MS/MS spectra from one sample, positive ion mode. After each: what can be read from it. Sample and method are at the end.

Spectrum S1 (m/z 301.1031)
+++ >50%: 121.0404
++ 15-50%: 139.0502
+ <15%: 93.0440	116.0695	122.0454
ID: Precursor loses C6H10O5 to 139.0502, C6H12O6 to 121.0404. Fragments: 139.0502 C6H7N2O2+, 121.0404 C6H5N2O+, 116.0695 C5H10NO2+, 93.0440 C5H5N2+. Ion C12H17N2O7+, likely [M+H]+ of C12H16N2O7; structure open. Eluted at 0.6 min.
Candidates for C12H16N2O7 [M+H]+, with the chance of each: O=C(C=Cc1cnc[nH]1)OC1OC(CO)C(O)C(O)C1O (in silico): 0.11; something else: 0.89

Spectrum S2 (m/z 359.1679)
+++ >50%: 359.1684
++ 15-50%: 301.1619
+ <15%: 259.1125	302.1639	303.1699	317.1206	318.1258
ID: Precursor loses C3H6 to 317.1206. Fragments: 317.1206 C12H22NaO8+, 259.1125 C10H20NaO6+. Ion C15H28NaO8+, likely [M+Na]+ of C15H28O8; structure open. Eluted at 4.0 min.
Candidates for C15H28O8 [M+Na]+, with the chance of each: C=CCOCCOCCOCCOCCOCCOCC(=O)O: 0.45; something else: 0.55

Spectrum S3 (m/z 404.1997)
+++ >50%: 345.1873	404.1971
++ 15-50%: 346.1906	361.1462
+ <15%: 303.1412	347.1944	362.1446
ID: Ion C17H32NaO9+, likely [M+Na]+ of C17H32O9; structure open. What was isolated is the M+1 isotope of that ion. Eluted at 4.1 min.

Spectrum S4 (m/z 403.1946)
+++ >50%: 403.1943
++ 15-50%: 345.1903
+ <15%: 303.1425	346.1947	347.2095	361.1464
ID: Precursor loses C3H6 to 361.1464. Ion C17H32NaO9+, likely [M+Na]+ of C17H32O9; structure open. Eluted at 4.1 min.
Candidates for C17H32O9 [M+Na]+, with the chance of each: C=CCOCCOCCOCCOCCOCCOCCOCC(=O)O: 0.46; something else: 0.54

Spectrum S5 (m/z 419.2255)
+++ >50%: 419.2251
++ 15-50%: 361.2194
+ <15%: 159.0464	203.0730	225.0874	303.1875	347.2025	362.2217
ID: [M+Na]+ of C18H36O9; best candidate, uncertain: CCCCOCCOCCOCCOCCOCCOCCOCC(=O)O. Likely class: Carboxylic acids and derivatives. A better scan would help confirm this. Eluted at 4.3 min.
Candidates for C18H36O9 [M+Na]+, with the chance of each: CCCCOCCOCCOCCOCCOCCOCCOCC(=O)O: 0.64; something else: 0.36

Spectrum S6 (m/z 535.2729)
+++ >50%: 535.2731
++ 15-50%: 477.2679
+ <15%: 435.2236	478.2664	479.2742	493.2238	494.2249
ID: Precursor loses C3H6 to 493.2238. Formula candidates: C27H44NaO7S+ 0.09. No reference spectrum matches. Eluted at 4.5 min.

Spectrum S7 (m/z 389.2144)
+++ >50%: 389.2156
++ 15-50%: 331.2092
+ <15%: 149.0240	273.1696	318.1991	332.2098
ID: Tentative composition C17H34NaO8+. A better scan would help confirm this. Eluted at 4.6 min.
Candidates for C17H34O8 [M+Na]+, with the chance of each: CCCCOCCOCCOCCOCCOCCOCCC(=O)O: 0.27; something else: 0.73

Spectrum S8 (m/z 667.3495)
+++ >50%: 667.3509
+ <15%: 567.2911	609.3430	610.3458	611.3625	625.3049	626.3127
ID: Precursor loses C3H6 to 625.3049. Formula candidates: C38H51O10+ 0.12. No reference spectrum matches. Eluted at 4.7 min.

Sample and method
Species named by the depositors: Homo sapiens
Acquired on: maXis
Preparation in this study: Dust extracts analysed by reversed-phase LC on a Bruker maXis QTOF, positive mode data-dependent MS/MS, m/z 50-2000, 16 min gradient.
Material: child mattress dust
Health: no asthma
Data set: Mattress Dust
Tags: asthma
